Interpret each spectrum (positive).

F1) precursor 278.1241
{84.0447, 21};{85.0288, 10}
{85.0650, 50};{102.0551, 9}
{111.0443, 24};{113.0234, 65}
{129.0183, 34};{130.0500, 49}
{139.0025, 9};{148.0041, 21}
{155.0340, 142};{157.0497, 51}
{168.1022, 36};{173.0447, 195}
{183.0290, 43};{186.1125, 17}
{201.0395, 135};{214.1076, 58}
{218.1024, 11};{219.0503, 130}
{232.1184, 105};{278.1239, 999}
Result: Ion C11H20NO7+, likely [M]+ of C11H20NO7; structure open. Retention 0.5 min.
Fragment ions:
84.0447 C4H6NO+
85.0288 C4H5O2+
85.0650 C5H9O+
102.0551 C4H8NO2+
111.0443 C6H7O2+
113.0234 C5H5O3+
129.0183 C5H5O4+
130.0500 C5H8NO3+
157.0497 C7H9O4+
168.1022 C9H14NO2+
173.0447 C7H9O5+
183.0290 C8H7O5+ (C3H13NO2 lost)
186.1125 C9H16NO3+ (C2H4O4 lost)
201.0395 C8H9O6+ (C3H11NO lost)
214.1076 C10H16NO4+ (CH2O2 + H2O lost)
218.1024 C9H16NO5+ (C2H4O2 lost)
219.0503 C8H11O7+ (C3H9N lost)
232.1184 C10H18NO5+ (CH2O2 lost)
278.1239 precursor
Possible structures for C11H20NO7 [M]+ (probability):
45% C[N+](C)(C)CCOC(=O)CC(O)(CC(=O)O)C(=O)O
11% C[N+](C)(C)CCOC(=O)C(O)(CC(=O)O)CC(=O)O
8% C[N+](C)(C)CCOC(=O)CC(C(=O)O)C(O)C(=O)O
36% none of these

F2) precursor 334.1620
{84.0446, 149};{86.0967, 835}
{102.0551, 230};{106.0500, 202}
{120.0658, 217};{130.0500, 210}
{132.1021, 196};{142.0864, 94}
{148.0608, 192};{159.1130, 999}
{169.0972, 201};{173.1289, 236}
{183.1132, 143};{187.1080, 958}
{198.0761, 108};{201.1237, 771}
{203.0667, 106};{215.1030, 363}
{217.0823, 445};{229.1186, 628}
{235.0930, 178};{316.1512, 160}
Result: Tentatively Val-Ser-Glu, CC(C)C(N)C(=O)NC(CO)C(=O)NC(CCC(=O)O)C(=O)O or a related isomer (C13H23N3O7, [M+H]+). Retention 0.6 min.
Fragment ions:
84.0446 C4H6NO+
86.0967 C5H12N+
102.0551 C4H8NO2+
106.0500 C3H8NO3+
120.0658 C4H10NO3+
130.0500 C5H8NO3+
132.1021 C6H14NO2+
142.0864 C7H12NO2+
148.0608 C5H10NO4+
159.1130 C7H15N2O2+
169.0972 C8H13N2O2+
173.1289 C8H17N2O2+
183.1132 C9H15N2O2+
187.1080 C8H15N2O3+
198.0761 C9H12NO4+
201.1237 C9H17N2O3+
203.0667 C7H11N2O5+
215.1030 C9H15N2O4+
217.0823 C8H13N2O5+
229.1186 C10H17N2O4+
235.0930 C8H15N2O6+ (C5H9NO lost)
316.1512 C13H22N3O6+ (H2O lost)
Possible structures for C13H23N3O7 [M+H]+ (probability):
44% Val-Ser-Glu, CC(C)C(N)C(=O)NC(CO)C(=O)NC(CCC(=O)O)C(=O)O
56% none of these

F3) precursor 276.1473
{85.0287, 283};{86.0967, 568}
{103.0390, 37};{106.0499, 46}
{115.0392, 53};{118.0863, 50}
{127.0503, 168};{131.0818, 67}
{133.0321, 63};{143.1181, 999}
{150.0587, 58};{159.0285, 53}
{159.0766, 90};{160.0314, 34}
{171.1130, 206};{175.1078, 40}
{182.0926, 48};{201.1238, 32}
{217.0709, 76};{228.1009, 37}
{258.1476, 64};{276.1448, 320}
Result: Fragments with one fitting formula: 171.1130 C8H15N2O2+, 143.1181 C7H15N2O+, 131.0818 C5H11N2O2+, 127.0503 C5H7N2O2+, 86.0967 C5H12N+, 85.0287 C4H5O2+. Often a marker: 86.0967 (leucine or isoleucine immonium); isomers are possible. Retention 0.7 min.

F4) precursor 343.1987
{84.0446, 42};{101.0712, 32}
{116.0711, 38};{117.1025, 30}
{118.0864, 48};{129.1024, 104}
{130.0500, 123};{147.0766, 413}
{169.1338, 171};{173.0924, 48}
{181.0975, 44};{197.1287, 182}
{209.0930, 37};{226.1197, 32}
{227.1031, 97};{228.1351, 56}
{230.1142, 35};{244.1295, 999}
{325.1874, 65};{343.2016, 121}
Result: Ion C15H27N4O5+, likely [M+H]+ of C15H26N4O5; structure open. A better scan would help confirm this. Retention 0.8 min.
Fragment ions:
84.0446 C4H6NO+
118.0864 C5H12NO2+
129.1024 C6H13N2O+
130.0500 C5H8NO3+
147.0766 C5H11N2O3+
169.1338 C9H17N2O+
173.0924 C7H13N2O3+
181.0975 C9H13N2O2+
197.1287 C10H17N2O2+
227.1031 C10H15N2O4+
228.1351 C10H18N3O3+
244.1295 C10H18N3O4+ (C5H9NO lost)
325.1874 C15H25N4O4+ (H2O lost)
343.2016 precursor
Possible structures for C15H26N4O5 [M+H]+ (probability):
40% Val-Pro-Gln, CC(C)C(N)C(=O)N1CCCC1C(=O)NC(CCC(N)=O)C(=O)O
60% none of these

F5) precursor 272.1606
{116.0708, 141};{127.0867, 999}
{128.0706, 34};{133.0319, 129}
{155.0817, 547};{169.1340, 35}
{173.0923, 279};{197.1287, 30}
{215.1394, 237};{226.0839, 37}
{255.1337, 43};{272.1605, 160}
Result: Tentatively Gly-Pro-Val, CC(C)C(NC(=O)C1CCCN1C(=O)CN)C(=O)O or a related isomer (C12H21N3O4, [M+H]+). Class: Polypeptides. Retention 0.8 min.
Fragment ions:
116.0708 C5H10NO2+
127.0867 C6H11N2O+
155.0817 C7H11N2O2+
173.0923 C7H13N2O3+ (C5H9NO lost)
215.1394 C10H19N2O3+ (C2H3NO lost)
255.1337 C12H19N2O4+ (NH3 lost)
272.1605 precursor
Possible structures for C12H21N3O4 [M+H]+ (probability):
53% Gly-Pro-Val, CC(C)C(NC(=O)C1CCCN1C(=O)CN)C(=O)O
47% none of these

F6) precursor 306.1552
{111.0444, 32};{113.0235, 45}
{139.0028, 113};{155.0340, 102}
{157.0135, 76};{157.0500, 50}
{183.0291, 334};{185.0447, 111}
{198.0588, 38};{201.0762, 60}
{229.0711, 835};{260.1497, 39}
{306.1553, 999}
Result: Best ion formula, uncertain: C13H24NO7+. Retention 0.9 min.
Fragment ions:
113.0235 C5H5O3+
155.0340 C7H7O4+
157.0135 C6H5O5+
157.0500 C7H9O4+
201.0762 C9H13O5+
229.0711 C10H13O6+ (C3H11NO lost)
260.1497 C12H22NO5+ (CH2O2 lost)
306.1553 precursor

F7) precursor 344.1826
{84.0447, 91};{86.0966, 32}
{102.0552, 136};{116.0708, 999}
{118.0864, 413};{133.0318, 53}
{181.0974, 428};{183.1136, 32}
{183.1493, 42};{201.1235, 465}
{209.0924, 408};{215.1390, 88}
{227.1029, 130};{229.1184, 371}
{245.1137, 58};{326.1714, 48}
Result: [M+H]+ of C15H25N3O6; probably Glu-Val-Pro, CC(C)C(NC(=O)C(N)CCC(=O)O)C(=O)N1CCCC1C(=O)O or a near isomer. Class: Carboxylic acids and derivatives. Retention 0.9 min.
Fragment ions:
84.0447 C4H6NO+
102.0552 C4H8NO2+
116.0708 C5H10NO2+
118.0864 C5H12NO2+
181.0974 C9H13N2O2+
183.1493 C10H19N2O+
201.1235 C9H17N2O3+
209.0924 C10H13N2O3+
215.1390 C10H19N2O3+
227.1029 C10H15N2O4+
229.1184 C10H17N2O4+
245.1137 C10H17N2O5+ (C5H9NO lost)
326.1714 C15H24N3O5+ (H2O lost)
Possible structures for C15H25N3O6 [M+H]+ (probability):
72% Glu-Val-Pro, CC(C)C(NC(=O)C(N)CCC(=O)O)C(=O)N1CCCC1C(=O)O
28% none of these

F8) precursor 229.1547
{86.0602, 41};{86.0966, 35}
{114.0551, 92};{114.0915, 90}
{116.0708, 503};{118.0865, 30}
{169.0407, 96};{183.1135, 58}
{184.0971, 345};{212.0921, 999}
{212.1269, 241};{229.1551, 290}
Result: Ion C11H21N2O3+, likely [M+H]+ of C11H20N2O3; structure open. Retention 1.0 min.

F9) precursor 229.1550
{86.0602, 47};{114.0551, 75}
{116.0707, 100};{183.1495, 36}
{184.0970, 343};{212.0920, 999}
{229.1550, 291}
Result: Ion C11H21N2O3+, likely [M+H]+ of C11H20N2O3; structure open. Much of the strong signal is not assigned to this ion. Retention 1.1 min.

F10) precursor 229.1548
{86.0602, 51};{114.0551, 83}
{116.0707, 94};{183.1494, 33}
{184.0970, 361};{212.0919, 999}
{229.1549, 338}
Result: Best ion formula, uncertain: C11H21N2O3+. Possibly formed in the source. Much of the strong signal is not assigned to this ion. Retention 1.2 min.

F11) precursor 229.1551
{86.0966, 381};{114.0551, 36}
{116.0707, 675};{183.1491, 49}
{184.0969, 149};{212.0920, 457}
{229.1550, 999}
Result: Tentatively H-Ile-Pro-OH, CCC(C)C(N)C(=O)N1CCCC1C(=O)O or a related isomer (C11H20N2O3, [M+H]+). Class: Carboxylic acids and derivatives. Retention 1.4 min.
Fragment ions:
86.0966 C5H12N+
114.0551 C5H8NO2+
116.0707 C5H10NO2+
183.1491 C10H19N2O+ (CH2O2 lost)
184.0969 C9H14NO3+ (C2H7N lost)
229.1550 precursor

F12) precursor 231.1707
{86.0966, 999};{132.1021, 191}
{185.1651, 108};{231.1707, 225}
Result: Ion C11H23N2O3+, likely [M+H]+ of C11H22N2O3; structure open. Class: Carboxylic acids and derivatives. Retention 1.5 min.
Fragment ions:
86.0966 C5H12N+
132.1021 C6H14NO2+ (C5H9NO lost)
185.1651 C10H21N2O+ (CH2O2 lost)
231.1707 precursor
Possible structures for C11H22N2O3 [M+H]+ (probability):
30% CCCCNCC(=O)NC(C(=O)O)C(C)C
12% Leucylvaline, CC(C)CC(N)C(=O)NC(C(=O)O)C(C)C
7% H-Ile-Val-OH, CCC(C)C(N)C(=O)NC(C(=O)O)C(C)C
4% Valylleucine, CC(C)CC(NC(=O)C(N)C(C)C)C(=O)O
47% none of these

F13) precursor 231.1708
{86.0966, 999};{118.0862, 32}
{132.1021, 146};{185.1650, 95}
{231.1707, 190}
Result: Tentatively H-Ile-Val-OH, CCC(C)C(N)C(=O)NC(C(=O)O)C(C)C or a related isomer (C11H22N2O3, [M+H]+). Class: Carboxylic acids and derivatives. Retention 1.6 min.
Fragment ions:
86.0966 C5H12N+
132.1021 C6H14NO2+ (C5H9NO lost)
185.1650 C10H21N2O+ (CH2O2 lost)
231.1707 precursor
Possible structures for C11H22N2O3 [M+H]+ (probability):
51% H-Ile-Val-OH, CCC(C)C(N)C(=O)NC(C(=O)O)C(C)C
6% Leucylvaline, CC(C)CC(N)C(=O)NC(C(=O)O)C(C)C
43% none of these

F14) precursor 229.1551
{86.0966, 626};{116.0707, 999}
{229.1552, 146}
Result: Tentatively H-Ile-Pro-OH, CCC(C)C(N)C(=O)N1CCCC1C(=O)O or a related isomer (C11H20N2O3, [M+H]+). Class: Carboxylic acids and derivatives. Retention 1.6 min.
Fragment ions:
86.0966 C5H12N+
116.0707 C5H10NO2+
229.1552 precursor
Possible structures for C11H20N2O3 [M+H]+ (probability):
18% H-Ile-Pro-OH, CCC(C)C(N)C(=O)N1CCCC1C(=O)O
14% Leucylproline, CC(C)CC(N)C(=O)N1CCCC1C(=O)O
68% none of these

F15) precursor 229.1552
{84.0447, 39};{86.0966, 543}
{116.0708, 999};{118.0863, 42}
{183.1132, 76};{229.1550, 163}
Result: Tentatively H-Ile-Pro-OH, CCC(C)C(N)C(=O)N1CCCC1C(=O)O or a related isomer (C11H20N2O3, [M+H]+). Class: Carboxylic acids and derivatives. Retention 1.7 min.
Fragment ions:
86.0966 C5H12N+
116.0708 C5H10NO2+
118.0863 C5H12NO2+
183.1132 C9H15N2O2+ (C2H6O lost)
229.1550 precursor
Possible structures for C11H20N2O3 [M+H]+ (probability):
18% H-Ile-Pro-OH, CCC(C)C(N)C(=O)N1CCCC1C(=O)O
14% Leucylproline, CC(C)CC(N)C(=O)N1CCCC1C(=O)O
68% none of these

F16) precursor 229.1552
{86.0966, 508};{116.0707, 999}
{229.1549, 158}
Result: Tentatively H-Ile-Pro-OH, CCC(C)C(N)C(=O)N1CCCC1C(=O)O or a related isomer (C11H20N2O3, [M+H]+). Class: Carboxylic acids and derivatives. Retention 1.8 min.
Fragment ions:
86.0966 C5H12N+
116.0707 C5H10NO2+
229.1549 precursor
Possible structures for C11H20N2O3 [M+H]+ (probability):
39% H-Ile-Pro-OH, CCC(C)C(N)C(=O)N1CCCC1C(=O)O
26% Leucylproline, CC(C)CC(N)C(=O)N1CCCC1C(=O)O
3% 1-[(2S)-2-aminohexanoyl]pyrrolidine-2-carboxylic acid, CCCCC(N)C(=O)N1CCCC1C(=O)O
32% none of these

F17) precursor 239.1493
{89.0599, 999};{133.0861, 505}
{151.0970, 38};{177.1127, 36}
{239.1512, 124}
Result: Likely pentaethylene glycol, OCCOCCOCCOCCOCCO (C10H22O6, [M+H]+). Class: Organooxygen compounds. Retention 1.9 min.
Fragment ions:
89.0599 C4H9O2+
133.0861 C6H13O3+
239.1512 precursor
Possible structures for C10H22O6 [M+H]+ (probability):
90% pentaethylene glycol, OCCOCCOCCOCCOCCO
10% none of these

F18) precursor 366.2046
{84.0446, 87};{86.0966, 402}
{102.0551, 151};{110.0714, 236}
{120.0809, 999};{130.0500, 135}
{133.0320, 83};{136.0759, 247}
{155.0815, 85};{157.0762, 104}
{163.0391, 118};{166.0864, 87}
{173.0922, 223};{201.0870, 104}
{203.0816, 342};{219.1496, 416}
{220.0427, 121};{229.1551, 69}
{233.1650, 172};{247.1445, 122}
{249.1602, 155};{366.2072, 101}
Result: Fragments with one fitting formula: 173.0922 C7H13N2O3+, 157.0762 C10H9N2+, 155.0815 C7H11N2O2+, 136.0759 C8H10NO+, 130.0500 C5H8NO3+, 120.0809 C8H10N+, 110.0714 C5H8N3+, 102.0551 C4H8NO2+, 86.0966 C5H12N+, 84.0446 C4H6NO+. Often a marker: 136.0759 (tyrosine immonium), 120.0809 (phenylalanine immonium), 110.0714 (histidine immonium); isomers are possible. Retention 2.1 min.

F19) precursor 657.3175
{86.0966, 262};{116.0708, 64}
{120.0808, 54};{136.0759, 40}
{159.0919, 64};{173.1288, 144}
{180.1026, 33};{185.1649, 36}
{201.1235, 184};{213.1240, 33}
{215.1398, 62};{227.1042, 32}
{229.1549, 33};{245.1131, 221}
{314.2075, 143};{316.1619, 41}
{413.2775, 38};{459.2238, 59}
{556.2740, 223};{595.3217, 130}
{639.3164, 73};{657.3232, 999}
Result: Fragments with one fitting formula: 173.1288 C8H17N2O2+, 159.0919 C10H11N2+, 136.0759 C8H10NO+, 120.0808 C8H10N+, 116.0708 C5H10NO2+, 86.0966 C5H12N+. Often a marker: 159.0919 (tryptophan immonium), 136.0759 (tyrosine immonium), 120.0808 (phenylalanine immonium); isomers are possible. Retention 2.2 min.

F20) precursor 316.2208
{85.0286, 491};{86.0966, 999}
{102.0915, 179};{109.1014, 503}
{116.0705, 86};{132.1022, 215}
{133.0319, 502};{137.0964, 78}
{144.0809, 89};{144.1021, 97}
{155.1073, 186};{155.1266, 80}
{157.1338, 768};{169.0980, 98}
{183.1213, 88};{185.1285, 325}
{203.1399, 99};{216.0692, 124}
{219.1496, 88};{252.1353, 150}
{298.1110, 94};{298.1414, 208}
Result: Fragments with one fitting formula: 132.1022 C6H14NO2+, 116.0705 C5H10NO2+, 109.1014 C8H13+, 102.0915 C5H12NO+, 86.0966 C5H12N+, 85.0286 C4H5O2+. Often a marker: 86.0966 (leucine or isoleucine immonium); isomers are possible. Retention 2.2 min.

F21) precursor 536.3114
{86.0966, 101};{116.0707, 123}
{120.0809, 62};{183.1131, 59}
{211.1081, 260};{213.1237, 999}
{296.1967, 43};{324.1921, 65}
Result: Fragments with one fitting formula: 120.0809 C8H10N+, 116.0707 C5H10NO2+, 86.0966 C5H12N+. Retention 2.3 min.

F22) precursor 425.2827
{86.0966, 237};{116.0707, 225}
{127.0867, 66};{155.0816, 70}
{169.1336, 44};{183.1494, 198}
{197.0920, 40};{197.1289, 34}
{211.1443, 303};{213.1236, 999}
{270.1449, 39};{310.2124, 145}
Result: Fragments with one fitting formula: 155.0816 C7H11N2O2+, 127.0867 C6H11N2O+, 116.0707 C5H10NO2+, 86.0966 C5H12N+. Formula candidates: C23H41N2O3S+ (score 0.13, explains 85%). Retention 2.3 min.

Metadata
Species: Mus musculus
Instrument: Q Exactive
Study design: Fecal metabolomics of mice in four groups combining bile salt hydrolase status (BSH+ or BSH-) with air or intermittent hypoxia exposure. The study asks how hypoxia and bile salt hydrolase activity change the fecal bile acid and metabolite profile.
Material: feces
Dataset: IHCair BSH mouse fecal QE
Keywords: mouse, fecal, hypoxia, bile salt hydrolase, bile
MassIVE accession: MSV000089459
